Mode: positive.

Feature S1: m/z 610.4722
main peaks (> 15 %) at m/z 431.388 [C29H51O2+ (loss of C6H13NO5)]; 610.474 [C35H64NO7+ (precursor)]; 165.091 [C10H13O2+].
other peaks (≤ 15 %) at m/z 593.443 [C35H61O7+ (loss of NH3)]; 550.314.
ID: [M+NH4]+ of C35H60O7; a weak lead is Cc1c(C)c2c(c(C)c1OC1OC(CO)C(O)C(O)C1O)CCC(C)(CCCC(C)CCCC(C)CCCC(C)C)O2 or something close to it. Likely class: Prenol lipids. Confidence 0.68. RT = 4.9 min.
Possible structures for C35H60O7 [M+NH4]+ (probability): 68% Cc1c(C)c2c(c(C)c1OC1OC(CO)C(O)C(O)C1O)CCC(C)(CCCC(C)CCCC(C)CCCC(C)C)O2; 5% Cc1c(C)c2c(c(C)c1OC1OC(C(O)CO)C(O)C1O)CCC(C)(CCCC(C)CCCC(C)CCCC(C)C)O2; 27% something else

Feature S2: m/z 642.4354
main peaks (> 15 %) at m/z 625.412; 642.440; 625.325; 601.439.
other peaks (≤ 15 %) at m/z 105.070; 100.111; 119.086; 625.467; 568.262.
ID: Neutral losses: NH3 to 625.412. Small ions: 119.086 C9H11+, 105.070 C8H9+, 100.111 C6H14N+. Candidate ion formulas, none certain: C38H60NO7+ (52% of fragment height). RT = 5.0 min

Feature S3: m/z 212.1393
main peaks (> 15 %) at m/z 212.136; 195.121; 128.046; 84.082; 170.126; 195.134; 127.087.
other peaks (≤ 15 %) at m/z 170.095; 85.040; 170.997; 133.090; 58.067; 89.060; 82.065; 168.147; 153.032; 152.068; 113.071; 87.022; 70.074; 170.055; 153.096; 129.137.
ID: Small ions: 89.060 C4H9O2+, 85.040 C3H5N2O+, 84.082 C5H10N+. Commonly read as 84.082 (lysine or pipecolate immonium), though other structures fit. RT = 5.0 min

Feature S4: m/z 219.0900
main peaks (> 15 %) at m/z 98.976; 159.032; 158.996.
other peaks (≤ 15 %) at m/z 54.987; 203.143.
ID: Reads as metal adduct ion. Confidence 0.71. RT = 5.0 min

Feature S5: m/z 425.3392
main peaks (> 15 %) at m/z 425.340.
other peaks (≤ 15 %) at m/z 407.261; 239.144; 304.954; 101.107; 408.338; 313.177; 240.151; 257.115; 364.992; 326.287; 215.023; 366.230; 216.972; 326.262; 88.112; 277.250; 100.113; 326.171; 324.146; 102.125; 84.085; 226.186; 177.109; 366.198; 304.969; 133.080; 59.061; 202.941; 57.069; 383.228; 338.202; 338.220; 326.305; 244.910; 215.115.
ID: Small ions: 101.107 C5H13N2+, 100.113 C6H14N+, 88.112 C5H14N+, 59.061 C2H7N2+, 57.069 C4H9+. RT = 5.0 min

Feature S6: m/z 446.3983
main peaks (> 15 %) at m/z 428.393 [C29H50NO+ (loss of H2O)]; 429.374 [C29H49O2+ (loss of NH3)]; 165.092 [C10H13O2+].
other peaks (≤ 15 %) at m/z 290.295; 308.302; 139.076 [C8H11O2+]; 429.321; 100.114; 411.360 [C29H47O+ (loss of H2O + NH3)]; 429.349; 413.363; 418.375; 405.312.
ID: Ion formula probably C29H52NO2+. This ion alone may not settle the call. Confidence 0.59. RT = 5.0 min

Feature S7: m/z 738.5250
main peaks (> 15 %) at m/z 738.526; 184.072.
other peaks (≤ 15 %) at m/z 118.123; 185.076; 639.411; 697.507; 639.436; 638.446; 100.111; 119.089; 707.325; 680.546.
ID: Small ions: 118.123 C6H16NO+, 100.111 C6H14N+. RT = 5.0 min

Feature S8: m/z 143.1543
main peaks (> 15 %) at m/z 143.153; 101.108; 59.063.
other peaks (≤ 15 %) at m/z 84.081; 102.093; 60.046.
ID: Ion C8H19N2+, likely [M+H]+ of C8H18N2; structure open. RT = 5.0 min

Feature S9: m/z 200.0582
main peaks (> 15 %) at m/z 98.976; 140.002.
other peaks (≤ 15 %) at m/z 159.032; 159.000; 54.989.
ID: Reads as calcium adduct ion (CaC7H14NO3+). Confidence 0.58. RT = 5.0 min

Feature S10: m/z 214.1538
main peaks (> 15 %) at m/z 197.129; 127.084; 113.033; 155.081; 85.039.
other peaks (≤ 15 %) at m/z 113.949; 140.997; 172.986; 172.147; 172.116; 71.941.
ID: Neutral losses: NH3 to 197.129, C3H9N to 155.081. Small ions: 113.033 C4H5N2O2+, 85.039 C3H5N2O+. RT = 5.0 min

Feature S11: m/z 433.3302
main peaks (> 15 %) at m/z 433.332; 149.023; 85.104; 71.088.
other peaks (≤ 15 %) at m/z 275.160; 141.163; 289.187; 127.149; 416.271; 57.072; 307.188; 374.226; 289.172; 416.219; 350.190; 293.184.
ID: Composition C27H45O4+; not identified further. A better scan would help confirm this. RT = 5.0 min

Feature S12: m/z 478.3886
main peaks (> 15 %) at m/z 88.113 [C5H14N+]; 478.388 [C29H52NO4+ (precursor)]; 88.076 [C4H10NO+]; 418.164.
other peaks (≤ 15 %) at m/z 336.185; 362.103; 88.083; 433.344; 417.171.
ID: Ion formula probably C29H52NO4+. Confidence 0.54. RT = 5.0 min

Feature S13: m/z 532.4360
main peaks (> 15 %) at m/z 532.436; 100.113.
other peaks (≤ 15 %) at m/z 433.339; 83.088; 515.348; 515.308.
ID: Small ions: 100.113 C6H14N+. Candidate ion formulas, none certain: C33H58NO4+ (56% of fragment height). RT = 5.1 min

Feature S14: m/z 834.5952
main peaks (> 15 %) at m/z 834.594 [C44H84NO13+ (precursor)]; 816.583 [C44H82NO12+ (loss of H2O)]; 492.477 [C32H62NO2+].
other peaks (≤ 15 %) at m/z 510.489 [C32H64NO3+]; 474.466 [C32H60NO+]; 236.238 [C16H30N+]; 264.269 [C18H34N+]; 774.515; 184.073; 654.530 [C38H72NO7+ (loss of C6H12O6)]; 723.540 [C42H75O9+ (loss of C2H9NO4)]; 649.521 [C36H73O9+ (loss of C8H11NO4)].
ID: A weak lead: Hex2Cer 32:1;O2, C44H83NO13, [M+H]+. Confidence 0.57. RT = 5.2 min

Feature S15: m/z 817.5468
main peaks (> 15 %) at m/z 817.544 [C48H73N4O7+ (precursor)]; 219.174 [C15H23O+]; 564.343 [C33H46N3O5+]; 782.513 [C48H68N3O6+ (loss of H2O + NH3)]; 688.395 [C40H54N3O7+ (loss of C8H19N)]; 632.334 [C36H46N3O7+ (loss of C12H27N)]; 346.176 [C18H24N3O4+].
other peaks (≤ 15 %) at m/z 217.159 [C15H21O+]; 744.457 [C44H62N3O7+ (loss of C4H11N)]; 260.163; 759.573.
ID: Ion C48H73N4O7+, likely [M+NH4]+ of C48H69N3O7; structure open. Likely class: Benzene and substituted derivatives. Confidence 0.74. RT = 5.3 min.
Possible structures for C48H69N3O7 [M+NH4]+ (probability): 12% CC(C)(C)c1cc(Cn2c(=O)n(Cc3cc(C(C)(C)C)c(O)c(C(C)(C)C)c3)c(=O)n(C(O)c3cc(C(C)(C)C)c(O)c(C(C)(C)C)c3)c2=O)cc(C(C)(C)C)c1O (in silico); 4% CC(C)(C)c1cc(Cn2c(=O)n(Cc3cc(C(C)(C)C)c(O)c(C(C)(C)C)c3)c(=O)n(Cc3cc(C(C)(C)C)c(O)c(C(C)(C)CO)c3)c2=O)cc(C(C)(C)C)c1O (in silico); 84% something else

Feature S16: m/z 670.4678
main peaks (> 15 %) at m/z 653.442 [C40H61O7+ (loss of NH3)]; 670.469 [C40H64NO7+ (precursor)]; 119.086 [C9H11+].
other peaks (≤ 15 %) at m/z 533.374.
ID: Ion C40H64NO7+, likely [M+NH4]+ of C40H60O7; structure open. Confidence 0.79. RT = 5.4 min.
Possible structures for C40H60O7 [M+NH4]+ (probability): 30% CCCCCCCCCCCCCCCCCC(=O)OCC(O)C1OC(c2ccc(C)cc2)OC2COC(c3ccc(C)cc3)OC21; 3% CCCCCCCCCCCCCCCCCC(=O)OCC(O)C1OC(c2ccc(C)c(C)c2)OC2COC(c3ccccc3)OC21 (in silico); 3% CCCCCCCCCCCCCCCC(=O)OCC(O)C1OC(c2ccc(CC)cc2)OC2COC(c3ccc(CC)cc3)OC21 (in silico); 64% something else

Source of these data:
Species: Homo sapiens
This injection: clinical group: healthy control; method: reversed-phase LC-MS, positive mode, QTOF; material: plasma; treatment: peak exercise
Project: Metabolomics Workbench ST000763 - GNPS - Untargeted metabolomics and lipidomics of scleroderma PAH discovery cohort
